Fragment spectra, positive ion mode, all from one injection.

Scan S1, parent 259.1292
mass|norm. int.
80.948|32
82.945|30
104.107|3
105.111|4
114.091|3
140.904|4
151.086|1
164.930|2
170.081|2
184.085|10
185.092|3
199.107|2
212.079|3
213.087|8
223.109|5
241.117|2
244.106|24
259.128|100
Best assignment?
Likely formula C11H18N2O5 ([M+H]+, ion C11H19N2O5+). Retention time: 45 s.

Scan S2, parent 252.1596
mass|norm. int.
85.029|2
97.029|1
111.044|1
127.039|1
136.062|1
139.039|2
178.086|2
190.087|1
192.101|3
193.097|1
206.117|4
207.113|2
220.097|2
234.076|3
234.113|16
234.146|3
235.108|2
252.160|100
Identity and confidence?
Ion formula probably C14H22NO3+. Retention time: 77 s.

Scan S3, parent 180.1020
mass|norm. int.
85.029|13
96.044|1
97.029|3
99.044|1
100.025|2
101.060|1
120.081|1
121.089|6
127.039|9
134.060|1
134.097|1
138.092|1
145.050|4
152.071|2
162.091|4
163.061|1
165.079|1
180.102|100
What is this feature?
Precursor loses H2O to 162.091, C2H4 to 152.071. Low-mass fragments fit 152.071 C8H10NO2+, 138.092 C8H12NO+, 134.097 C9H12N+, 120.081 C8H10N+, 101.060 C5H9O2+, 99.044 C5H7O2+, 97.029 C5H5O2+, 96.044 C5H6NO+, 85.029 C4H5O2+. Retention time: 48 s.

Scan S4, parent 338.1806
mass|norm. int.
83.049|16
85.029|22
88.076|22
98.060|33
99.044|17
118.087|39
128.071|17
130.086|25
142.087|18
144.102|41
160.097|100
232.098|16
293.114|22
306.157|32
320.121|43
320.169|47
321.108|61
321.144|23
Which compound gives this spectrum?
Likely formula C14H27NO8 ([M+H]+, ion C14H28NO8+). Retention time: 69 s.
Peak assignments: 83.049 = C5H7O+; 85.029 = C4H5O2+; 88.076 = C4H10NO+; 98.060 = C5H8NO+; 99.044 = C5H7O2+; 118.087 = C5H12NO2+; 128.071 = C6H10NO2+; 130.086 = C6H12NO2+; 142.087 = C7H12NO2+; 144.102 = C7H14NO2+; 160.097 = C7H14NO3+

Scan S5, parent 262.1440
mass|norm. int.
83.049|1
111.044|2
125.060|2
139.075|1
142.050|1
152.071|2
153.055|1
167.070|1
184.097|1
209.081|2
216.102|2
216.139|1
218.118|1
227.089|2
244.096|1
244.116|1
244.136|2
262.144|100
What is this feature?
Likely formula C15H19NO3 ([M+H]+, ion C15H20NO3+). Retention time: 84 s.
Peak assignments: 83.049 = C5H7O+; 111.044 = C6H7O2+; 125.060 = C7H9O2+; 139.075 = C8H11O2+; 142.050 = C6H8NO3+; 152.071 = C8H10NO2+; 153.055 = C8H9O3+; 167.070 = C9H11O3+ (C6H9N lost); 184.097 = C9H14NO3+ (C6H6 lost); 216.102 = C13H14NO2+ (C2H6O lost); 216.139 = C14H18NO+ (CH2O2 lost); 218.118 = C13H16NO2+ (C2H4O lost); 262.144 = precursor

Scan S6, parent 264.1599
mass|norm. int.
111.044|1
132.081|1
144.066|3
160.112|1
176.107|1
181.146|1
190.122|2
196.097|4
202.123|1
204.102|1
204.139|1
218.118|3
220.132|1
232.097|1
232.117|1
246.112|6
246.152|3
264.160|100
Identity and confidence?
Composition C15H22NO3+; not identified further. Retention time: 42 s.
Peak assignments: 111.044 = C6H7O2+; 132.081 = C9H10N+; 144.066 = C6H10NO3+; 160.112 = C11H14N+; 176.107 = C11H14NO+ (C4H8O2 lost); 190.122 = C12H16NO+ (C3H6O2 lost); 196.097 = C10H14NO3+ (C5H8 lost); 202.123 = C13H16NO+ (C2H6O2 lost); 204.102 = C12H14NO2+ (C3H8O lost); 204.139 = C13H18NO+ (C2H4O2 lost); 218.118 = C13H16NO2+ (C2H6O lost); 264.160 = precursor

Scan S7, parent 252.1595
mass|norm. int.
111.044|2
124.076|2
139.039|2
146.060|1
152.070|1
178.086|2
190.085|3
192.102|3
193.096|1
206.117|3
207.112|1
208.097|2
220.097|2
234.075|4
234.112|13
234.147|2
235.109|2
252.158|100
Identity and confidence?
Precursor loses C2H6O to 206.117. Low-mass fragments fit 139.039 C7H7O3+, 124.076 C7H10NO+, 111.044 C6H7O2+. Retention time: 85 s.

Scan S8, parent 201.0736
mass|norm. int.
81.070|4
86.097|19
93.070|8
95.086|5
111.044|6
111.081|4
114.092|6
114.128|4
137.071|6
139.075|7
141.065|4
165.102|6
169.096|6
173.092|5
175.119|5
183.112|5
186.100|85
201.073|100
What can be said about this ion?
Low-mass fragments fit 137.071 C7H9N2O+. Retention time: 40 s.

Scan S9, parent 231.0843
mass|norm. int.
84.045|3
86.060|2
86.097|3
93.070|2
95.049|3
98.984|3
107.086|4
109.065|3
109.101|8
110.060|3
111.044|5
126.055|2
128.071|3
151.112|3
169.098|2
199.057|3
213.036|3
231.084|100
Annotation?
Precursor loses CH4O to 199.057. Low-mass fragments fit 128.071 C6H10NO2+, 126.055 C6H8NO2+, 110.060 C6H8NO+, 107.086 C8H11+, 95.049 C6H7O+, 93.070 C7H9+, 86.060 C4H8NO+, 84.045 C4H6NO+. Possible markers: 84.045 (glutamate or glutamine fragment). Retention time: 46 s.

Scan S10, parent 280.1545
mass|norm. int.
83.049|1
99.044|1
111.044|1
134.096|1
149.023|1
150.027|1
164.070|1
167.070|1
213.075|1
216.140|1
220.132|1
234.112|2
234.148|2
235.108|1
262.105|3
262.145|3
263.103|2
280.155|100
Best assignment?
Ion formula probably C15H22NO4+. Retention time: 73 s.
Peak assignments: 83.049 = C5H7O+; 99.044 = C5H7O2+; 111.044 = C6H7O2+; 134.096 = C9H12N+; 149.023 = C8H5O3+; 164.070 = C9H10NO2+; 167.070 = C9H11O3+; 234.112 = C13H16NO3+ (C2H6O lost); 234.148 = C14H20NO2+ (CH2O2 lost); 280.155 = precursor

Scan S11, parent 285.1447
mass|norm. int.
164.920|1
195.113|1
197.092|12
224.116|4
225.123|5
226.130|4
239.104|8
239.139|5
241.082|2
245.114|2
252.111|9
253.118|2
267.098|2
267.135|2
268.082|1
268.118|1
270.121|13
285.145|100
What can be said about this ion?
[M+H]+ of C13H20N2O5, probably Palythene, CC=CNC1=C(OC)C(=NCC(=O)O)CC(O)(CO)C1. Class: Carboxylic acids and derivatives. Retention time: 49 s.
Structure candidates for C13H20N2O5 [M+H]+, most likely first: Palythene, CC=CNC1=C(OC)C(=NCC(=O)O)CC(O)(CO)C1: 73%; other: 27%
Peak assignments: 195.113 = C10H15N2O2+ (C3H6O3 lost); 197.092 = C9H13N2O3+ (C4H8O2 lost); 224.116 = C11H16N2O3+•; 225.123 = C11H17N2O3+ (piece *N=C1CC(O)(CO)CC(NC=CC)=C1OC); 239.104 = C11H15N2O4+ (C2H6O lost); 239.139 = C12H19N2O3+ (CH2O2 lost); 241.082 = C10H13N2O5+ (C3H8 lost); 245.114 = C10H17N2O5+ (C3H4 lost); 252.111 = C12H16N2O4+•; 253.118 = C12H17N2O4+ (CH4O lost); 267.135 = C13H19N2O4+ (H2O lost); 268.118 = C13H18NO5+ (NH3 lost); 270.121 = C12H18N2O5+•; 285.145 = precursor

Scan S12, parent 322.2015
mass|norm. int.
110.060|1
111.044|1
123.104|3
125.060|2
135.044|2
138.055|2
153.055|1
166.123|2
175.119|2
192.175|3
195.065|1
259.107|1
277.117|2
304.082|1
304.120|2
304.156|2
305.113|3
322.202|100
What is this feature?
Likely formula C18H27NO4 ([M+H]+, ion C18H28NO4+). Retention time: 84 s.
Peak assignments: 110.060 = C6H8NO+; 111.044 = C6H7O2+; 125.060 = C7H9O2+; 135.044 = C8H7O2+; 138.055 = C7H8NO2+; 153.055 = C8H9O3+; 166.123 = C10H16NO+; 192.175 = C13H22N+; 195.065 = C10H11O4+; 322.202 = precursor

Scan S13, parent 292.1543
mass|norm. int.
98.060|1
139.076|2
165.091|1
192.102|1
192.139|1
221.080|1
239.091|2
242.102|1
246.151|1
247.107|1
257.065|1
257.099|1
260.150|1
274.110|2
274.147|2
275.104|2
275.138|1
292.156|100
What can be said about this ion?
Ion formula probably C16H22NO4+. Retention time: 80 s.
Peak assignments: 98.060 = C5H8NO+; 139.076 = C8H11O2+; 165.091 = C10H13O2+; 192.102 = C11H14NO2+; 192.139 = C12H18NO+; 221.080 = C12H13O4+ (C4H9N lost); 292.156 = precursor

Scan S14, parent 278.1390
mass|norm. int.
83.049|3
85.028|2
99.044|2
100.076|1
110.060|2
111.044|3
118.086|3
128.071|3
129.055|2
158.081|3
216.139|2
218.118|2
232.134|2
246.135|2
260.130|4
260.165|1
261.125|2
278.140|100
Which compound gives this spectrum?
Composition C15H20NO4+; not identified further. Retention time: 75 s.
Peak assignments: 83.049 = C5H7O+; 85.028 = C4H5O2+; 99.044 = C5H7O2+; 100.076 = C5H10NO+; 110.060 = C6H8NO+; 111.044 = C6H7O2+; 118.086 = C5H12NO2+; 128.071 = C6H10NO2+; 129.055 = C6H9O3+; 158.081 = C7H12NO3+; 216.139 = C14H18NO+ (CH2O3 lost); 218.118 = C13H16NO2+ (C2H4O2 lost); 232.134 = C14H18NO2+ (CH2O2 lost); 278.140 = precursor

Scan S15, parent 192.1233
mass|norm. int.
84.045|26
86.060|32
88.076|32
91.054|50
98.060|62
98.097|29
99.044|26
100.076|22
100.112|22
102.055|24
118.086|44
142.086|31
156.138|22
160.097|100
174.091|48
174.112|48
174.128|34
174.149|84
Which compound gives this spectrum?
Likely formula C8H17NO4 ([M+H]+, ion C8H18NO4+). Class: Organooxygen compounds. Retention time: 41 s.
Peak assignments: 84.045 = C4H6NO+; 86.060 = C4H8NO+; 88.076 = C4H10NO+; 91.054 = C7H7+; 98.060 = C5H8NO+ (C3H10O3 lost); 98.097 = C6H12N+ (C2H6O4 lost); 99.044 = C5H7O2+ (C3H11NO2 lost); 100.076 = C5H10NO+ (C3H8O3 lost); 100.112 = C6H14N+ (C2H4O4 lost); 102.055 = C4H8NO2+ (C4H10O2 lost); 118.086 = C5H12NO2+ (C3H6O2 lost); 142.086 = C7H12NO2+ (CH6O2 lost); 160.097 = C7H14NO3+ (CH4O lost); 174.112 = C8H16NO3+ (H2O lost)

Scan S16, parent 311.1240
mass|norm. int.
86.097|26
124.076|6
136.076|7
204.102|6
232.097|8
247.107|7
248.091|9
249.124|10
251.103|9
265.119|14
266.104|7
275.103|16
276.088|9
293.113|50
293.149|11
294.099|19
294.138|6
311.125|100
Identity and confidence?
Likely formula C14H18N2O6 ([M+H]+, ion C14H19N2O6+). Retention time: 81 s.
Peak assignments: 86.097 = C5H12N+; 124.076 = C7H10NO+; 136.076 = C8H10NO+; 204.102 = C12H14NO2+; 232.097 = C13H14NO3+ (CH5NO3 lost); 248.091 = C13H14NO4+ (CH5NO2 lost); 249.124 = C13H17N2O3+ (CH2O3 lost); 251.103 = C12H15N2O4+ (C2H4O2 lost); 265.119 = C13H17N2O4+ (CH2O2 lost); 275.103 = C14H15N2O4+ (2 H2O lost); 276.088 = C14H14NO5+ (H2O + NH3 lost); 293.113 = C14H17N2O5+ (H2O lost); 311.125 = precursor

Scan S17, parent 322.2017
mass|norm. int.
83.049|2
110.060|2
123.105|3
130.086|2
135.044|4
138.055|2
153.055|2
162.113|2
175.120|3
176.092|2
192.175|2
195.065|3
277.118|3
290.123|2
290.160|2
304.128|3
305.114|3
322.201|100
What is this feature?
Ion formula probably C18H28NO4+. Retention time: 66 s.
Peak assignments: 83.049 = C5H7O+; 110.060 = C6H8NO+; 130.086 = C6H12NO2+; 135.044 = C8H7O2+; 138.055 = C7H8NO2+; 153.055 = C8H9O3+; 162.113 = C7H16NO3+; 176.092 = C7H14NO4+; 192.175 = C13H22N+; 195.065 = C10H11O4+; 322.201 = precursor

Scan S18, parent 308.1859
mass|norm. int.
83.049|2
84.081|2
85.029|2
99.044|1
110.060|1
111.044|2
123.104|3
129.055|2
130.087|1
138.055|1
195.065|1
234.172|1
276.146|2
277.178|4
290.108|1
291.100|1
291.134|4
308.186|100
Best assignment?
Composition C17H26NO4+; not identified further. This scan alone may not settle the call. Retention time: 63 s.
Peak assignments: 83.049 = C5H7O+; 84.081 = C5H10N+; 85.029 = C4H5O2+; 99.044 = C5H7O2+; 110.060 = C6H8NO+; 111.044 = C6H7O2+; 129.055 = C6H9O3+; 130.087 = C6H12NO2+; 138.055 = C7H8NO2+; 195.065 = C10H11O4+; 308.186 = precursor

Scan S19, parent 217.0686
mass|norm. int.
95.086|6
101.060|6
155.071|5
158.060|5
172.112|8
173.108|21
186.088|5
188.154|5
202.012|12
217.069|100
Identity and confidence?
Ion formula probably C7H14NaO6+. This scan alone may not settle the call. Retention time: 41 s.

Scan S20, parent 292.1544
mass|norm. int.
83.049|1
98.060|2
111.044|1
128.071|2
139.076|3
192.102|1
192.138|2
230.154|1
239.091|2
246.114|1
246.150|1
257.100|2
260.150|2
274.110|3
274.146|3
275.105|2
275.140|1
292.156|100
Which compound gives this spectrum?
Likely formula C16H21NO4 ([M+H]+, ion C16H22NO4+). Retention time: 86 s.
Peak assignments: 83.049 = C5H7O+; 98.060 = C5H8NO+; 111.044 = C6H7O2+; 128.071 = C6H10NO2+; 139.076 = C8H11O2+; 192.102 = C11H14NO2+; 192.138 = C12H18NO+; 230.154 = C15H20NO+ (CH2O3 lost); 246.150 = C15H20NO2+ (CH2O2 lost); 292.156 = precursor

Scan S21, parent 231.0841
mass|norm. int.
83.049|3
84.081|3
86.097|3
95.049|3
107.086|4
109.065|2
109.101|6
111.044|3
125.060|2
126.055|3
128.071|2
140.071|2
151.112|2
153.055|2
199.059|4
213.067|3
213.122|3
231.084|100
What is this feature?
Precursor loses CH4O to 199.059. Low-mass fragments fit 140.071 C7H10NO2+, 128.071 C6H10NO2+, 126.055 C6H8NO2+, 107.086 C8H11+, 95.049 C6H7O+, 84.081 C5H10N+. Possible markers: 84.081 (lysine or pipecolate immonium). Retention time: 58 s.

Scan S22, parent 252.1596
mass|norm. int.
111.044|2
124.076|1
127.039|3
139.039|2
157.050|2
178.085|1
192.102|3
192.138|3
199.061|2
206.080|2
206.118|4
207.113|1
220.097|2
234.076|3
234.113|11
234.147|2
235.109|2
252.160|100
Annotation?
Ion formula probably C14H22NO3+. Retention time: 71 s.

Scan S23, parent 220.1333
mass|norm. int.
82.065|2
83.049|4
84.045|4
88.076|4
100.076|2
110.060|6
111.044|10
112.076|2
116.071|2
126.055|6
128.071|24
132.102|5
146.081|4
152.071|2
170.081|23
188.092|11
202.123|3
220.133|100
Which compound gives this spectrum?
Likely formula C13H17NO2 ([M+H]+, ion C13H18NO2+). Retention time: 80 s.
Peak assignments: 82.065 = C5H8N+; 83.049 = C5H7O+; 84.045 = C4H6NO+; 88.076 = C4H10NO+; 100.076 = C5H10NO+; 110.060 = C6H8NO+; 111.044 = C6H7O2+; 112.076 = C6H10NO+; 116.071 = C5H10NO2+; 126.055 = C6H8NO2+ (C7H10 lost); 128.071 = C6H10NO2+ (C7H8 lost); 132.102 = C6H14NO2+ (C7H4 lost); 152.071 = C8H10NO2+ (C5H8 lost); 202.123 = C13H16NO+ (H2O lost); 220.133 = precursor

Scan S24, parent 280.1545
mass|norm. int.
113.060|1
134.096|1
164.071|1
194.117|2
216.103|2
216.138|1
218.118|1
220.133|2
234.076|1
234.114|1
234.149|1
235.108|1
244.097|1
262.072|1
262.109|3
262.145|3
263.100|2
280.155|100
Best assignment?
Composition C15H22NO4+; not identified further. Retention time: 82 s.
Peak assignments: 113.060 = C6H9O2+; 134.096 = C9H12N+; 164.071 = C9H10NO2+; 194.117 = C11H16NO2+ (C4H6O2 lost); 216.103 = C13H14NO2+ (C2H8O2 lost); 216.138 = C14H18NO+ (CH2O2 + H2O lost); 218.118 = C13H16NO2+ (C2H6O2 lost); 220.133 = C13H18NO2+ (C2H4O2 lost); 234.114 = C13H16NO3+ (C2H6O lost); 234.149 = C14H20NO2+ (CH2O2 lost); 280.155 = precursor

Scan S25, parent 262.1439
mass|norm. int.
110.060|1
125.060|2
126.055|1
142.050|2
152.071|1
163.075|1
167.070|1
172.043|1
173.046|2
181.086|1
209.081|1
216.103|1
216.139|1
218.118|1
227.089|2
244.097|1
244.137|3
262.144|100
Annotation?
Ion formula probably C15H20NO3+. Retention time: 90 s.
Peak assignments: 110.060 = C6H8NO+; 125.060 = C7H9O2+; 126.055 = C6H8NO2+; 142.050 = C6H8NO3+; 152.071 = C8H10NO2+; 163.075 = C10H11O2+ (C5H9NO lost); 167.070 = C9H11O3+ (C6H9N lost); 181.086 = C10H13O3+ (C5H7N lost); 216.103 = C13H14NO2+ (C2H6O lost); 216.139 = C14H18NO+ (CH2O2 lost); 218.118 = C13H16NO2+ (C2H4O lost); 262.144 = precursor

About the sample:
Source given for the study: Ocean Environmental Samples
Acquired on: Q Exactive
Method: Q Exactive
Dataset: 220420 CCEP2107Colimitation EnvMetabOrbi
